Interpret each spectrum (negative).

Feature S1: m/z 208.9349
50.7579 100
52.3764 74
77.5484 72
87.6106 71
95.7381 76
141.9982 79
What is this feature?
Likely inorganic or metal-containing ion. A better scan would help confirm this. (p = 0.76). Observed at 7.2 min. CE 77.

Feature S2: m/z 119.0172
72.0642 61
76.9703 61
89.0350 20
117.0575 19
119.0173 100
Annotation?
Tentative composition C4H7O2S-. A better scan would help confirm this. The spectrum may be mixed. Observed at 7.2 min. CE 77.

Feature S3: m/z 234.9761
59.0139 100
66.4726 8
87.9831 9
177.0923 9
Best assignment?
Likely inorganic or metal-containing ion. A better scan would help confirm this. (p = 0.78). Observed at 7.2 min. CE 77.

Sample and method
Species: Escherichia coli
Acquired on: Thermo Orbitrap Exploris 240
Strain: clinical isolate
Time: 2 h
Dose: 4x MIC
Material: bacterial cell pellet
Study: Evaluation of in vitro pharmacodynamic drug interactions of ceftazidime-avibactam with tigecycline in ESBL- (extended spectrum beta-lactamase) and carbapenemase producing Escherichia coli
